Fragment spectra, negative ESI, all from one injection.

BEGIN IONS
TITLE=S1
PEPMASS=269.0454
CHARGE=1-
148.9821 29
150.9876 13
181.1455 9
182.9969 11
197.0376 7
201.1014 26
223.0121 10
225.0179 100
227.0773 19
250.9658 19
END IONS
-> Best ion formula, uncertain: C15H9O5-. A better scan would help confirm this. Retention 311 s. Collision energy 35.

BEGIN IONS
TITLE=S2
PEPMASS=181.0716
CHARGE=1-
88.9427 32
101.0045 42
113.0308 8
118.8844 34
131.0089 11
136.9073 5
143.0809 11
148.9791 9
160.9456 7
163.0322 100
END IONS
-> Best ion formula, uncertain: C6H13O6-. Much of the strong signal is not assigned to this ion. Retention 315 s. Collision energy 35.

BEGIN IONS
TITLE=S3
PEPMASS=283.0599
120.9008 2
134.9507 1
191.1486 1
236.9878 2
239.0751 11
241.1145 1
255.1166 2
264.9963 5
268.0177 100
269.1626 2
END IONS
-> Best ion formula, uncertain: C16H11O5-. A better scan would help confirm this. Much of the strong signal is not assigned to this ion. Retention 320 s. Collision energy 35.

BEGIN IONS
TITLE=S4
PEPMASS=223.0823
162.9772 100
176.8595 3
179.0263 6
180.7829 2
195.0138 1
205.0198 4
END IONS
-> Best ion formula, uncertain: C8H15O7-. This ion alone may not settle the call. Much of the strong signal is not assigned to this ion. Retention 323 s. Collision energy 35.

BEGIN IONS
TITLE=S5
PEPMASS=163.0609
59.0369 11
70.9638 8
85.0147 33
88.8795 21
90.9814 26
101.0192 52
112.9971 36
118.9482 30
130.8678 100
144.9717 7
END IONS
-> Best ion formula, uncertain: C6H11O5-. Much of the strong signal is not assigned to this ion. Retention 323 s. Collision energy 35.

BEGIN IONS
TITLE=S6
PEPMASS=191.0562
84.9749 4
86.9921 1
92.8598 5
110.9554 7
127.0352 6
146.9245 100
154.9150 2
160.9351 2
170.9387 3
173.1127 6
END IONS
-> Best ion formula, uncertain: C7H11O6-. A better scan would help confirm this. Much of the strong signal is not assigned to this ion. Retention 324 s. Collision energy 35.

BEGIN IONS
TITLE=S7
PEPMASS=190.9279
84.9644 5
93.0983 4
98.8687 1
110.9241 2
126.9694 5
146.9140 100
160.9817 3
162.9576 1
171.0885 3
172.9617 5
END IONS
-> Reads as inorganic or metal-containing ion. The spectrum may be mixed. Retention 331 s. Collision energy 35.

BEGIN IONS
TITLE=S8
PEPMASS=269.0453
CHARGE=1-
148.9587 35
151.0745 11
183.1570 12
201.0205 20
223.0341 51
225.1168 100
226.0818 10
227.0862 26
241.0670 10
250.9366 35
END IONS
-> Best ion formula, uncertain: C15H9O5-. A better scan would help confirm this. Much of the strong signal is not assigned to this ion. Retention 337 s. Collision energy 35.

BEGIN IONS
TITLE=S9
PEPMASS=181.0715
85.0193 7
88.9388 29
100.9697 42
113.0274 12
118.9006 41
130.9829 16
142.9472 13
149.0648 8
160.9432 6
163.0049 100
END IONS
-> Best ion formula, uncertain: C6H13O6-. A better scan would help confirm this. Much of the strong signal is not assigned to this ion. Retention 338 s. Collision energy 35.

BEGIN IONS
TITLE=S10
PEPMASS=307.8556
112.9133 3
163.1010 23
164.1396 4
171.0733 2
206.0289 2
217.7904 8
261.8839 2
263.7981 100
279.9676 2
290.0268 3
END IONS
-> Reads as inorganic or metal-containing ion. A better scan would help confirm this. Retention 343 s. Collision energy 35.

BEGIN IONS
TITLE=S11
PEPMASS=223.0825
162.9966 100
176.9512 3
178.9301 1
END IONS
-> Best ion formula, uncertain: C8H15O7-. A better scan would help confirm this. Much of the strong signal is not assigned to this ion. Retention 346 s. Collision energy 35.

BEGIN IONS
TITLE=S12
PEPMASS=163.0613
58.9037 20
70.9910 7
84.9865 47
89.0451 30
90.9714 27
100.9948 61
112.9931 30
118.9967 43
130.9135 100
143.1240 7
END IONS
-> Best ion formula, uncertain: C6H11O5-. A better scan would help confirm this. Much of the strong signal is not assigned to this ion. Retention 347 s. Collision energy 35.

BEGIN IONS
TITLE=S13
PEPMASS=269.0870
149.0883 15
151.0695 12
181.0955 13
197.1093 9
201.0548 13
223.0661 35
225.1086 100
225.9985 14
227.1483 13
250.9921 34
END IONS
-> Best ion formula, uncertain: C9H17O9-. This ion alone may not settle the call. Much of the strong signal is not assigned to this ion. The spectrum may be mixed. Retention 351 s. Collision energy 35.

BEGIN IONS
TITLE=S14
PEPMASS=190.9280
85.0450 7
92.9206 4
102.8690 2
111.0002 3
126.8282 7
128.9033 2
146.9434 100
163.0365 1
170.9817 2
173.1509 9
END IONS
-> Reads as inorganic or metal-containing ion. The spectrum may be mixed. Retention 359 s. Collision energy 35.

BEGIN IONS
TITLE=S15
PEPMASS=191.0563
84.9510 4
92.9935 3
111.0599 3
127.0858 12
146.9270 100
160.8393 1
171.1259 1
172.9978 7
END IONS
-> Best ion formula, uncertain: C7H11O6-. A better scan would help confirm this. Much of the strong signal is not assigned to this ion. Retention 361 s. Collision energy 35.

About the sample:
Listed for the study as a whole: Petroselinum crispum, blank sample
Instrument: LTQ-FT (Thermo Fisher Scientific)
Run details: tissue: shoot; treatment: greenhouse grown, 34S labeled; organism: Petroselinum crispum; cultivar: Paramount
Study: LC-MS analysis of parsley
